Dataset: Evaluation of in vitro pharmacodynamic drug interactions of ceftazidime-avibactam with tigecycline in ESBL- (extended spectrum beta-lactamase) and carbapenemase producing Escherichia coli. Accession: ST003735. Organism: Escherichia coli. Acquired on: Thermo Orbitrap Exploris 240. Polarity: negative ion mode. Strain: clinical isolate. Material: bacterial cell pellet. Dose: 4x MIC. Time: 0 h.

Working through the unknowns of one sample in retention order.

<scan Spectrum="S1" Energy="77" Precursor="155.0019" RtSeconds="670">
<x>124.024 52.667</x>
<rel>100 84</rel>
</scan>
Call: Ion formula probably C3H7O5S-. A better scan would help confirm this.

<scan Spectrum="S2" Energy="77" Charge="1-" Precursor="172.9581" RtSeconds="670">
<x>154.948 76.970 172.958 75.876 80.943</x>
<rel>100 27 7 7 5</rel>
<assignment>"C2H3O4S2- (H2O lost)" "CHO2S- (CH4O3S lost)" "C2H5O5S2- (precursor)" "" ""</assignment>
</scan>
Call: Ion formula probably C2H5O5S2-. A better scan would help confirm this.

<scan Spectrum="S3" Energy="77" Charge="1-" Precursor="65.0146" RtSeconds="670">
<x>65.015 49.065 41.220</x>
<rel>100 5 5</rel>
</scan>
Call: Ion formula C3HN2-; adduct and structure open. This ion alone may not settle the call.

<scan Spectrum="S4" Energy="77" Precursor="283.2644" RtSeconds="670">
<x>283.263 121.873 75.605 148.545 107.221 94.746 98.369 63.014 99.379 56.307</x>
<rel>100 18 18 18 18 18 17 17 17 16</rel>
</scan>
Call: Ion formula C18H35O2-; adduct and structure open. A better scan would help confirm this. Some main peaks are unassigned, so the spectrum may be mixed.

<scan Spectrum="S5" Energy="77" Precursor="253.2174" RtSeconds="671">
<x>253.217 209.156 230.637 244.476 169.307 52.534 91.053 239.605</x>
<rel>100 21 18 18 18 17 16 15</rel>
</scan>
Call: Ion formula C16H29O2-; adduct and structure open. A better scan would help confirm this.

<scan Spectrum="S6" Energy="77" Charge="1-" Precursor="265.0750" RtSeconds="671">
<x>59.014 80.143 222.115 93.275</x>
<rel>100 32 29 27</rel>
<assignment>"C2H3O2-" "" "" ""</assignment>
</scan>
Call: Ion formula C10H17O6S-; adduct and structure open. A better scan would help confirm this.

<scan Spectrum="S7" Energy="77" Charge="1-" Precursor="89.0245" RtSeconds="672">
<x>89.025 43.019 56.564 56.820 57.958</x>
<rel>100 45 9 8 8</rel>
<assignment>"C3H5O3- (precursor)" "C2H3O- (CH2O2 lost)" "" "" ""</assignment>
</scan>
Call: Ion formula C3H5O3-; adduct and structure open. A better scan would help confirm this.

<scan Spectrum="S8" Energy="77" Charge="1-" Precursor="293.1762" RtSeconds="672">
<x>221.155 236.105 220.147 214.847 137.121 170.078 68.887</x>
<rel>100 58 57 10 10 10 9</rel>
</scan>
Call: Formula candidates: C17H25O4-, score 0.86.

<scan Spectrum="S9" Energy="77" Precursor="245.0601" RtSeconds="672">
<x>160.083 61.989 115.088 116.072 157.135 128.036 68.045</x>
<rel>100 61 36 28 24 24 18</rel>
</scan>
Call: No confident match or formula. The spectrum may be mixed.

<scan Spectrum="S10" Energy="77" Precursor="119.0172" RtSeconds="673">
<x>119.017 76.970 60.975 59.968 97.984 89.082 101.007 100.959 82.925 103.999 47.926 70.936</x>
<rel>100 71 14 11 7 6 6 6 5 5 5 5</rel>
<assignment>"C4H7O2S- (precursor)" "CHO2S- (C3H6 lost)" "CHOS- (C3H6O lost)" "" "" "" "C4H5OS- (H2O lost)" "" "" "" "" ""</assignment>
</scan>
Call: Ion formula probably C4H7O2S-.

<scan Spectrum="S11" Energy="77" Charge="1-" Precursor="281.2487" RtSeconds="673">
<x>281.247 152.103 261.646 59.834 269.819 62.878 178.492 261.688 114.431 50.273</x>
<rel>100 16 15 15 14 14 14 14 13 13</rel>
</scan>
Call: Ion formula C18H33O2-; adduct and structure open. A better scan would help confirm this. Some main peaks are unassigned, so the spectrum may be mixed.

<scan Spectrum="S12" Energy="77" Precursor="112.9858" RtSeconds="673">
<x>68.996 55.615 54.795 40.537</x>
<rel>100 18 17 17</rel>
<assignment>"CF3- (CO2 lost)" "" "" ""</assignment>
</scan>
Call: [M-H]- of C2HF3O2, probably Trifluoroacetic acid, O=C(O)C(F)(F)F. A better scan would help confirm this.
Structure candidates for C2HF3O2 [M-H]-, most likely first: Trifluoroacetic acid, O=C(O)C(F)(F)F 0.77; not listed 0.23

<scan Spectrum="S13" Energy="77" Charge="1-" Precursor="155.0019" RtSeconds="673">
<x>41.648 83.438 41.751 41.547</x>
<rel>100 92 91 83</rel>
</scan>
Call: Ion formula probably C3H7O5S-. A better scan would help confirm this. Some main peaks are unassigned, so the spectrum may be mixed.

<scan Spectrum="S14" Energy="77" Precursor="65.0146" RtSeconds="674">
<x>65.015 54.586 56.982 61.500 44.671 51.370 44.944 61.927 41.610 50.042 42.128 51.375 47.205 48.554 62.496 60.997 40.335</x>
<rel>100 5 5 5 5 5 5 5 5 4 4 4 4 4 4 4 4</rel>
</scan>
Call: C3HN2-; most likely C3H2N2 as [M-H]-. No structure assigned.

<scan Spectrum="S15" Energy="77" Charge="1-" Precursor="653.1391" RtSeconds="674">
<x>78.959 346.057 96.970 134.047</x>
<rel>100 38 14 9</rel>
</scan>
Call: Unassigned.

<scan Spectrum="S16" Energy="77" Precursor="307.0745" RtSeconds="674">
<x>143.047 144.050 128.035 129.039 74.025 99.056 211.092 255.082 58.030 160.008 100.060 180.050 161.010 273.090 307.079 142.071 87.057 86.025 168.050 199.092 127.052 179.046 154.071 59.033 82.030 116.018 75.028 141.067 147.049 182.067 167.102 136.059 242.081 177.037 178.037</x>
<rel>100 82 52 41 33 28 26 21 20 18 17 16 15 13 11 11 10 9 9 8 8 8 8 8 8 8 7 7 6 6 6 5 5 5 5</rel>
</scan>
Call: No confident match or formula. The spectrum may be mixed.
